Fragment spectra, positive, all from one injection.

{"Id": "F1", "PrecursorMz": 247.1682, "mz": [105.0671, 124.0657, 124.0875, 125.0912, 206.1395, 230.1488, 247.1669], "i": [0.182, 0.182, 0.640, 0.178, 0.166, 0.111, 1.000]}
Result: Tentative composition C16H23O2+. A better scan would help confirm this. RT = 485 s

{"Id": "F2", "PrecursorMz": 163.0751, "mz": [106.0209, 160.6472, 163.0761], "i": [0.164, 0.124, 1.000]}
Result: Ion formula C10H11O2+; adduct and structure open. A better scan would help confirm this. RT = 530 s

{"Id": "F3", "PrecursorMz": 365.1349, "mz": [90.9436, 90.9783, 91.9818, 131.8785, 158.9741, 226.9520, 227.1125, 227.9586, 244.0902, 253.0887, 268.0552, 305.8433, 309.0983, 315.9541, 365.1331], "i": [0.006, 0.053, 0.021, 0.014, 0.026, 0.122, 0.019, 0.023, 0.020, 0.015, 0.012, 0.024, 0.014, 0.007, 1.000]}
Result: Tentative composition C20H22NaO5+. Another ion of the same compound would help confirm this. RT = 597 s

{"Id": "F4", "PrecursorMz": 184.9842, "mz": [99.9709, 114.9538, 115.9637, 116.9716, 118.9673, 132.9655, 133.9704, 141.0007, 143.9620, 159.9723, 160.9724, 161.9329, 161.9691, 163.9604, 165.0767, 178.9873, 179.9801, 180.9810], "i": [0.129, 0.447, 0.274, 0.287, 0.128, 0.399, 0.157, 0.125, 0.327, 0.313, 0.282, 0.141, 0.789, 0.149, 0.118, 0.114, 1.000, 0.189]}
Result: Reads as inorganic or metal-containing ion. Confidence 0.80. RT = 598 s

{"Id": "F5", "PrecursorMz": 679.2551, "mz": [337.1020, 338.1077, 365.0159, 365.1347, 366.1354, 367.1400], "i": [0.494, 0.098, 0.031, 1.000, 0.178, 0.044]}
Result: Tentative formulas, best first: C31H44NaO15+, score 0.10. RT = 392 s

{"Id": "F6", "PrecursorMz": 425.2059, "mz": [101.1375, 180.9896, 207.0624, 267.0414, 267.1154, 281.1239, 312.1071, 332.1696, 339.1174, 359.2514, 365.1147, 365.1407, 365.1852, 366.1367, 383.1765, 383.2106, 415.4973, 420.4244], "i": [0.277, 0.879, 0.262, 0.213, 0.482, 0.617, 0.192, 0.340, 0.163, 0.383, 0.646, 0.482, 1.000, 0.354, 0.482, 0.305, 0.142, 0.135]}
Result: Mass differences fit C3H9N to 366.1367, C2H4O2 to 365.1852. RT = 407 s

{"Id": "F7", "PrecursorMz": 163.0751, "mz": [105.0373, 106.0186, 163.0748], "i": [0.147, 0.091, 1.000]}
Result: Ion formula C10H11O2+; adduct and structure open. A better scan would help confirm this. RT = 494 s

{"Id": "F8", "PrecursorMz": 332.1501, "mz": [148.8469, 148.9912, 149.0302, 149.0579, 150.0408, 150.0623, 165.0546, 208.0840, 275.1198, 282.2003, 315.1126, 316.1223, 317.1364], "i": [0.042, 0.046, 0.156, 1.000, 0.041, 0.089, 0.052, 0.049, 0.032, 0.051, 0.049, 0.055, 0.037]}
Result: Main product ions: 165.0546 C9H9O3+, 149.0579 C9H9O2+. C18H22NO5+; most likely C18H18O5 as [M+NH4]+. No structure assigned. Confidence 0.72. RT = 391 s.
Candidates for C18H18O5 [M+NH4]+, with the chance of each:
- Diethylene glycol dibenzoate, O=C(OCCOCCOC(=O)c1ccccc1)c1ccccc1: 38%
- none of these: 62%

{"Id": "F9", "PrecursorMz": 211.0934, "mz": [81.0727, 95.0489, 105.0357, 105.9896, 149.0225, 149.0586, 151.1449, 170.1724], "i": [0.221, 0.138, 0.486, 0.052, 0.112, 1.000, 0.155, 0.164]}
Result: Tentatively 2-(2-Hydroxyethoxy)ethyl benzoate, O=C(OCCOCCO)c1ccccc1 (C11H14O4, [M+H]+). Likely class: Benzene and substituted derivatives. A better scan would help confirm this. Confidence 0.69. RT = 361 s.
Candidates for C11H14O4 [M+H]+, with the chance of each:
- 2-(2-Hydroxyethoxy)ethyl benzoate, O=C(OCCOCCO)c1ccccc1: 69%
- none of these: 31%

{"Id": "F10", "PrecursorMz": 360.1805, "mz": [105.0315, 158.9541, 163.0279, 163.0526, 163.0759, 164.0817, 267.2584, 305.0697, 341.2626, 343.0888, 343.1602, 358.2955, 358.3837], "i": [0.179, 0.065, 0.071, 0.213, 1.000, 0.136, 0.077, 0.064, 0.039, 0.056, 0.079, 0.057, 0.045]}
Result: Main product ions: 163.0759 C10H11O2+, 163.0526 C13H7+. Likely Di(propylene glycol) dibenzoate, CC(COCC(C)OC(=O)c1ccccc1)OC(=O)c1ccccc1 or a close isomer (C20H22O5, [M+NH4]+). Likely class: Benzene and substituted derivatives. Confidence 0.81. RT = 405 s.
Candidates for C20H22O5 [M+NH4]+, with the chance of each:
- Di(propylene glycol) dibenzoate, CC(COCC(C)OC(=O)c1ccccc1)OC(=O)c1ccccc1: 49%
- 2-(2-benzoyloxypropoxy)propyl benzoate, CC(COC(=O)c1ccccc1)OCC(C)OC(=O)c1ccccc1: 21%
- 2-(1-benzoyloxypropan-2-yloxy)propyl benzoate, CC(COC(=O)c1ccccc1)OC(C)COC(=O)c1ccccc1: 11%
- 3-(3-benzoyloxypropoxy)propyl benzoate, O=C(OCCCOCCCOC(=O)c1ccccc1)c1ccccc1: 9%
- none of these: 10%

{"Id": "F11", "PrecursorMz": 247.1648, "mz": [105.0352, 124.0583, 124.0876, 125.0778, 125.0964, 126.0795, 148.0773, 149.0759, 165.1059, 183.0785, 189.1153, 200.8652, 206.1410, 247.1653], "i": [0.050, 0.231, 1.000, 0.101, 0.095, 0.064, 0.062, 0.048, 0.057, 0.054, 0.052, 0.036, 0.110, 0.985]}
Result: Tentative composition C12H19N6+. A better scan would help confirm this. Confidence 0.86. RT = 598 s

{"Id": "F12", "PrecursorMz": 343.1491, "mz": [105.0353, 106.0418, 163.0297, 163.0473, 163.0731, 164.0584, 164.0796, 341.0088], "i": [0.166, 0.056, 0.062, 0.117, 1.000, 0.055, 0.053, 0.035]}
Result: Tentative composition C20H23O5+. A better scan would help confirm this. Some main peaks are unassigned, so the spectrum may be mixed. RT = 459 s

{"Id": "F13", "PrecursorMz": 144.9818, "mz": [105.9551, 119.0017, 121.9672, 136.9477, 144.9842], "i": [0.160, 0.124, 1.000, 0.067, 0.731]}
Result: Ion formula C5H2N2NaS+; adduct and structure open. A better scan would help confirm this. Some main peaks are unassigned, so the spectrum may be mixed. RT = 381 s

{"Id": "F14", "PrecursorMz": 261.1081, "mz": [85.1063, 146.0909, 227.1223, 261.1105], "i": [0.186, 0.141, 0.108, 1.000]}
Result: Tentative composition C13H18NaO4+. A better scan would help confirm this. RT = 462 s

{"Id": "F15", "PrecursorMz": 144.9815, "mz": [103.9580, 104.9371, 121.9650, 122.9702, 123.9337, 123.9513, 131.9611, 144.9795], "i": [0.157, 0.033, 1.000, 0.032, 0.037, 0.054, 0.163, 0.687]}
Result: Reads as inorganic or metal-containing ion. Confidence 0.80. RT = 594 s

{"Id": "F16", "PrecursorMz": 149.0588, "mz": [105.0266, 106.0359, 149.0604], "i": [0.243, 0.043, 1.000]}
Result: Tentative composition C9H9O2+. May be an in-source fragment. RT = 470 s

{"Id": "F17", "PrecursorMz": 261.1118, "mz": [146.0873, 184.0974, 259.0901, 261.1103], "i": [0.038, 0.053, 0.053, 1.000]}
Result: Tentative composition C15H17O4+. A better scan would help confirm this. RT = 525 s

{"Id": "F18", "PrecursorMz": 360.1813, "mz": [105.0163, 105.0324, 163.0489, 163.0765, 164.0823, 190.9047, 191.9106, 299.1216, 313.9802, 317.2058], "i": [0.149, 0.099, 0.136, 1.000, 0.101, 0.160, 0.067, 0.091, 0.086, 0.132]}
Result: Likely Di(propylene glycol) dibenzoate, CC(COCC(C)OC(=O)c1ccccc1)OC(=O)c1ccccc1 or a close isomer (C20H22O5, [M+NH4]+). Likely class: Benzene and substituted derivatives. A better scan would help confirm this. Confidence 0.77. RT = 566 s.
Candidates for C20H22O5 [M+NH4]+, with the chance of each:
- Di(propylene glycol) dibenzoate, CC(COCC(C)OC(=O)c1ccccc1)OC(=O)c1ccccc1: 42%
- 2-(2-benzoyloxypropoxy)propyl benzoate, CC(COC(=O)c1ccccc1)OCC(C)OC(=O)c1ccccc1: 17%
- 2-(1-benzoyloxypropan-2-yloxy)propyl benzoate, CC(COC(=O)c1ccccc1)OC(C)COC(=O)c1ccccc1: 9%
- 3-(3-benzoyloxypropoxy)propyl benzoate, O=C(OCCCOCCCOC(=O)c1ccccc1)c1ccccc1: 7%
- none of these: 25%

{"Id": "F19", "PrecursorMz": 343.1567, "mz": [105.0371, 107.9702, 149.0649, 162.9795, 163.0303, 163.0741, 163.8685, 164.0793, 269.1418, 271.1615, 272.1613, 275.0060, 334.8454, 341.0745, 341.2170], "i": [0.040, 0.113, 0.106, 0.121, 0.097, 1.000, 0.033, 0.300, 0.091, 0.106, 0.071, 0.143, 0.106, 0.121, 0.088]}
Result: Tentative composition C20H23O5+. A better scan would help confirm this. RT = 565 s

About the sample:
MS platform: maXis
Study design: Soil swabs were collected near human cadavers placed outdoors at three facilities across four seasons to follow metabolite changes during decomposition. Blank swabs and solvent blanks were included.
Sample metadata: method: reverse phase C18, positive ESI, maXis II; run type: blank
Study: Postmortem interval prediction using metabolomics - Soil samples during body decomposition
